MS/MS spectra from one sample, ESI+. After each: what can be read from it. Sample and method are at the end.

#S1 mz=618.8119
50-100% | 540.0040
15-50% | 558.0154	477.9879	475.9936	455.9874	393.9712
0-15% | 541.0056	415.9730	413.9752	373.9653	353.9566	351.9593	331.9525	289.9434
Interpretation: Likely inorganic or metal-containing ion. A better scan would help confirm this. It comes off at 204 s.

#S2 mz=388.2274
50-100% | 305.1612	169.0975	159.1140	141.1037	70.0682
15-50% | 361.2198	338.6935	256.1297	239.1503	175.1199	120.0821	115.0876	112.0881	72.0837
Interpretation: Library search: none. Formula candidates: C18H34N3O4S+ 0.09. Neutral losses: HCN to 361.2198. Small ions: 120.0821 C8H10N+, 115.0876 C5H11N2O+. Commonly read as 120.0821 (phenylalanine immonium), though other structures fit. It comes off at 184 s.

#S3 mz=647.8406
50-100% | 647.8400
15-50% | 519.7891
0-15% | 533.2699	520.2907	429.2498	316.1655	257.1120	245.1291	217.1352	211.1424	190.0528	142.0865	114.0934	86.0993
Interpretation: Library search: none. No confident formula. Small ions: 114.0934 C6H12NO+. It comes off at 192 s.

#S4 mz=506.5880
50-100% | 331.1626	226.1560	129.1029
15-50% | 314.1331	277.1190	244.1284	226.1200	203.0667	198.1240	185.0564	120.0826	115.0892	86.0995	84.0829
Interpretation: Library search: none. No confident formula. Small ions: 84.0829 C5H10N+. Commonly read as 84.0829 (lysine or pipecolate immonium), though other structures fit. It comes off at 180 s.

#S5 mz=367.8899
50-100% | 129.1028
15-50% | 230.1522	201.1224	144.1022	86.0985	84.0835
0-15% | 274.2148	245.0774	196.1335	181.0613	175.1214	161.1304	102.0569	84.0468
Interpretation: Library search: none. No confident formula. Small ions: 102.0569 C4H8NO2+, 86.0985 C5H12N+. Commonly read as 86.0985 (leucine or isoleucine immonium), though other structures fit. It comes off at 175 s.

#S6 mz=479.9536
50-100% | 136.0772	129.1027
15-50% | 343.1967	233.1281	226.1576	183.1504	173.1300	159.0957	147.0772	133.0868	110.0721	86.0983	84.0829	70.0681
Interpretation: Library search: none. No confident formula. Small ions: 86.0983 C5H12N+, 84.0829 C5H10N+. Commonly read as 86.0983 (leucine or isoleucine immonium), 84.0829 (lysine or pipecolate immonium), though other structures fit. It comes off at 186 s.

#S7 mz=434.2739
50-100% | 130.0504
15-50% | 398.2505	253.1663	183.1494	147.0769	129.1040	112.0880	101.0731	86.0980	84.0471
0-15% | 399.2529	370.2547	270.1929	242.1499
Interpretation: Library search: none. No confident formula. Small ions: 101.0731 C4H9N2O+, 86.0980 C5H12N+. Commonly read as 86.0980 (leucine or isoleucine immonium), though other structures fit. It comes off at 195 s.

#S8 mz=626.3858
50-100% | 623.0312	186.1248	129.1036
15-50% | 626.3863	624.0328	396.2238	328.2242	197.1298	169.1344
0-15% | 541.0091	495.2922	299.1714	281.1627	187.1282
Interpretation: Likely formula C29H51N7O8 ([M+H]+, ion C29H52N7O8+). It comes off at 184 s.
Annotated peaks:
m/z 626.3863 C29H52N7O8+ precursor
m/z 495.2922 C23H39N6O6+
m/z 197.1298 C10H17N2O2+
m/z 186.1248 C8H16N3O2+
m/z 169.1344 C9H17N2O+
m/z 129.1036 C6H13N2O+

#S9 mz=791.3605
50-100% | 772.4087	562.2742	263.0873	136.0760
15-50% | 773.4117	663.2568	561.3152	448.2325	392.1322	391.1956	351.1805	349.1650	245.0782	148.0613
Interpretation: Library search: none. No confident formula. It comes off at 187 s.

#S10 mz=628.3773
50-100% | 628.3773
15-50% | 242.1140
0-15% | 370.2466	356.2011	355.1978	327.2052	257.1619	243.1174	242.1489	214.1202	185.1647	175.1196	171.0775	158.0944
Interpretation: Likely formula C27H49N9O8 ([M+H]+, ion C27H50N9O8+). It comes off at 182 s.
Annotated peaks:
m/z 628.3773 C27H50N9O8+ precursor
m/z 257.1619 C11H21N4O3+
m/z 214.1202 C9H16N3O3+
m/z 185.1647 C10H21N2O+
m/z 175.1196 C6H15N4O2+
m/z 171.0775 C7H11N2O3+

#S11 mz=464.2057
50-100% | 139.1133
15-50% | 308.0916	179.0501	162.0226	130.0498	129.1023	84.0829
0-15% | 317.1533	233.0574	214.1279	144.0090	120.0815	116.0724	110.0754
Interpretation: Likely 4-hydroxynonenal glutathione, CCCCCC(O)C(CC=O)SCC(NC(=O)CCC(N)C(=O)O)C(=O)NCC(=O)O or a close isomer (C19H33N3O8S, [M+H]+). It comes off at 197 s.
Ranked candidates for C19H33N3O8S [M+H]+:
GSHNA, CCCCCC1OC(O)CC1SCC(NC(=O)CCC(N)C(=O)O)C(=O)NCC(=O)O (0.30)
4-hydroxynonenal glutathione, CCCCCC(O)C(CC=O)SCC(NC(=O)CCC(N)C(=O)O)C(=O)NCC(=O)O (0.22)
CCCCCC(O)CC=C(O)NC(CCC(=O)NC(CS)C(=O)NCC(=O)O)C(=O)O (0.03)
not listed (0.45)
Annotated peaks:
m/z 308.0916 C10H18N3O6S+
m/z 233.0574 C11H9N2O4+
m/z 214.1279 C11H20NOS+
m/z 162.0226 C5H8NO3S+
m/z 139.1133 C9H15O+
m/z 130.0498 C5H8NO3+
m/z 129.1023 C6H13N2O+
m/z 120.0815 C8H10N+
m/z 116.0724 C5H10NO2+
m/z 84.0829 C5H10N+

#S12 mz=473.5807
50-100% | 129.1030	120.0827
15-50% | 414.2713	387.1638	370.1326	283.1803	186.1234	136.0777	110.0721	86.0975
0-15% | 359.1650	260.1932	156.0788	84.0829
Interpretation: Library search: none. No confident formula. Small ions: 86.0975 C5H12N+, 84.0829 C5H10N+. Commonly read as 86.0975 (leucine or isoleucine immonium), though other structures fit. It comes off at 197 s.

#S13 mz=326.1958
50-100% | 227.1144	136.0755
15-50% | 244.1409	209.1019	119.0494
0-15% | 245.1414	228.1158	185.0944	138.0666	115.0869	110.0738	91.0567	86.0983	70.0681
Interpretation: A weak lead: CAR 8:0;O, C15H29NO5, [M+Na]+. This ion alone may not settle the call. It comes off at 187 s.
Annotated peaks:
m/z 119.0494 C8H7O+
m/z 86.0983 C5H12N+

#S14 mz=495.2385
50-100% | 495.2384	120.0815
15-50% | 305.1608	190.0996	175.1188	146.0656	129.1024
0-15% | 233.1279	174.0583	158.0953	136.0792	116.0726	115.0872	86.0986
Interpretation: Likely formula C22H34N6O5S ([M+H]+, ion C22H35N6O5S+). It comes off at 190 s.
Ranked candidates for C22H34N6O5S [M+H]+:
CSCCC(NC(C)=O)C(=O)NC(Cc1ccccc1)C(=O)NC(CCCNC(=N)N)C(=O)O (in silico) (0.12)
not listed (0.88)
Annotated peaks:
m/z 495.2384 C22H35N6O5S+ precursor
m/z 190.0996 C10H12N3O+
m/z 175.1188 C6H15N4O2+
m/z 174.0583 C7H12NO2S+
m/z 146.0656 C6H12NOS+
m/z 136.0792 C5H14NOS+
m/z 129.1024 C6H13N2O+
m/z 120.0815 C8H10N+
m/z 116.0726 C5H10NO2+
m/z 115.0872 C5H11N2O+
m/z 86.0986 C5H12N+

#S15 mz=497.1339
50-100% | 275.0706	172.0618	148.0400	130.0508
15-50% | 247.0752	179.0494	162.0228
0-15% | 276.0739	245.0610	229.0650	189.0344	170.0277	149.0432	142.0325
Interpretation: Likely formula C20H24N4O9S ([M+H]+, ion C20H25N4O9S+). Likely class: Carboxylic acids and derivatives. It comes off at 176 s.
Ranked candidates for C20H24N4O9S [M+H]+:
CC(=O)NC(CCC(=O)NC(CSC(=O)c1ccccc1NC=O)C(=O)NCC(=O)O)C(=O)O (in silico) (0.10)
not listed (0.90)
Annotated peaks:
m/z 172.0618 C7H10NO4+
m/z 170.0277 C7H8NO2S+
m/z 162.0228 C5H8NO3S+
m/z 148.0400 C8H6NO2+
m/z 142.0325 C6H8NOS+
m/z 130.0508 C5H8NO3+

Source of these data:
Species: Mus musculus
Acquired on: impact
Study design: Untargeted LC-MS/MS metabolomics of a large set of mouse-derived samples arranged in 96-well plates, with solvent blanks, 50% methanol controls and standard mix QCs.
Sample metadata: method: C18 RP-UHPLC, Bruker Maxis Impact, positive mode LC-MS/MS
